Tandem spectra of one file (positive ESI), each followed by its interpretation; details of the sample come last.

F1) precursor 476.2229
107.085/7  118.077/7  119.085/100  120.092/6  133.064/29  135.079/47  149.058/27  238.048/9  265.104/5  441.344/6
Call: Low-mass fragments fit 135.079 C9H11O+, 119.085 C9H11+, 107.085 C8H11+. Ranked ion formulas (unconfirmed): C25H34NO8+ (score 0.42, explains 92%). Retention time: 9.4 min.

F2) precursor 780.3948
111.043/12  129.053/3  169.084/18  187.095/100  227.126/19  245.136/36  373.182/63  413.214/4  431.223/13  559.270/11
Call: Ion C36H62NO17+, likely [M+NH4]+ of C36H58O17; structure open. Retention time: 9.0 min.
Fragment ions: 559.270 C27H43O12+; 431.223 C21H35O9+; 373.182 C18H29O8+; 245.136 C12H21O5+; 227.126 C12H19O4+; 187.095 C9H15O4+; 169.084 C9H13O3+; 111.043 C6H7O2+

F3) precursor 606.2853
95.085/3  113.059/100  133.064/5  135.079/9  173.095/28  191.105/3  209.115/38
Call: Ion C31H44NO11+, likely [M+NH4]+ of C31H40O11; structure open. Class: Benzene and substituted derivatives. Retention time: 9.1 min.
Fragment ions: 209.115 C12H17O3+; 173.095 C12H13O+; 135.079 C9H11O+; 133.064 C9H9O+; 113.059 C6H9O2+

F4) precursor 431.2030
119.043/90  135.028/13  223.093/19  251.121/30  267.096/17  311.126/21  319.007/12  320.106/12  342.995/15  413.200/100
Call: Best ion formula, uncertain: C24H31O7+. Much of the strong signal is not assigned to this ion. Retention time: 8.9 min.

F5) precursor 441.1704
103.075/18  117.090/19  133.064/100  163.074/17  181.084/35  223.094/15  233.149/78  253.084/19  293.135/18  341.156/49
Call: Best ion formula, uncertain: C21H29O10+. This scan alone may not settle the call. Retention time: 8.9 min.
Possible structures for C21H28O10 [M+H]+ (probability): 0.27 Picrodendrin A, COC(CO)=C1CC2(OC1=O)C1OC1C1(O)C3C(=O)OC(C(OC)C21C)C3(O)C(C)C; 0.73 other
Fragment ions: 341.156 C17H25O7+; 293.135 C16H21O5+; 223.094 C12H15O4+; 181.084 C10H13O3+; 163.074 C10H11O2+; 133.064 C9H9O+; 117.090 C6H13O2+; 103.075 C5H11O2+

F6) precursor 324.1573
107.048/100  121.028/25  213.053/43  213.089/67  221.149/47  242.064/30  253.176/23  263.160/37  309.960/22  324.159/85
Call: Best ion formula, uncertain: C20H22NO3+. Retention time: 8.8 min.

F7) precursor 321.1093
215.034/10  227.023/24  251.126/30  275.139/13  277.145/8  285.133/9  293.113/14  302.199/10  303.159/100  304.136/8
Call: Ion formula C20H17O4+; adduct and structure open. This scan alone may not settle the call. Much of the strong signal is not assigned to this ion. Retention time: 9.4 min.

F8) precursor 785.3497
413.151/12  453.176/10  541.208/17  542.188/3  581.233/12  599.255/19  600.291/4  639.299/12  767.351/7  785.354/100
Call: Ion formula C36H58NaO17+; adduct and structure open. This scan alone may not settle the call. Retention time: 9.0 min.

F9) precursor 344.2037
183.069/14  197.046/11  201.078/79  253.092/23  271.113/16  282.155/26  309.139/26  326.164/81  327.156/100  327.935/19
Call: Best ion formula, uncertain: C17H30NO6+. This scan alone may not settle the call. Much of the strong signal is not assigned to this ion. Retention time: 9.3 min.

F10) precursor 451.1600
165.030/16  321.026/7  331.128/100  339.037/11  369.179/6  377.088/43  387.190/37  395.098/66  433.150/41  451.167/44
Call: Mass differences fit H2O to 433.150, C4H8 to 395.098. Ranked ion formulas (unconfirmed): C19H33O8P2+ (score 0.57, explains 97%). The first would be C19H32O8P2 as [M+H]+. If C19H33O8P2+: main product ions: 433.150 C19H31O7P2+, 395.098 C15H25O8P2+, 377.088 C15H23O7P2+, 369.179 C19H30O5P+, 339.037 C11H17O8P2+, 321.026 C11H15O7P2+, 165.030 C5H10O4P+. Retention time: 8.8 min.

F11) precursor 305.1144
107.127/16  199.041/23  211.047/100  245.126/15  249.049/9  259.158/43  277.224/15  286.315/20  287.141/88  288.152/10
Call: Ion formula C20H17O3+; adduct and structure open. This scan alone may not settle the call. Much of the strong signal is not assigned to this ion. Retention time: 9.3 min.

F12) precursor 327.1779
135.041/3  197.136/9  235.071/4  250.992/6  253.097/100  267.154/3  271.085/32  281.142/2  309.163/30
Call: Best ion formula, uncertain: C17H27O6+. This scan alone may not settle the call. Much of the strong signal is not assigned to this ion. Retention time: 9.1 min.

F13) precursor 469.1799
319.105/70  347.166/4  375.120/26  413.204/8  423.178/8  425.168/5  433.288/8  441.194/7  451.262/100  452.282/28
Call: Best ion formula, uncertain: C24H30NaO8+. This scan alone may not settle the call. Retention time: 9.2 min.

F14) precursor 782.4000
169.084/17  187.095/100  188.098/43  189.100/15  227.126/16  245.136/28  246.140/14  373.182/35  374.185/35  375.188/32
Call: Best ion formula, uncertain: C36H62NO17+. The selected precursor is its M+2 isotope peak. Retention time: 9.0 min.

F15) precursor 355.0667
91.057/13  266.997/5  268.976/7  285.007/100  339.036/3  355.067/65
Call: Likely siloxane background ion. Retention time: 9.2 min.

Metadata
Sample origin: Homo sapiens
Instrument: LTQ Orbitrap Velos
Preparation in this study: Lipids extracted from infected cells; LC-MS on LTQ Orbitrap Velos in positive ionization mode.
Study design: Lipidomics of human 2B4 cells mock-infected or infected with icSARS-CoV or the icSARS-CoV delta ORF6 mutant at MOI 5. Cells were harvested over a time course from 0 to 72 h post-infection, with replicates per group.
Strain: 2B4
Treatment: mock infection
Material: cells
Dose: MOI 5
Method: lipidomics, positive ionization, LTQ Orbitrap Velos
Time: 24 h post-infection
Study: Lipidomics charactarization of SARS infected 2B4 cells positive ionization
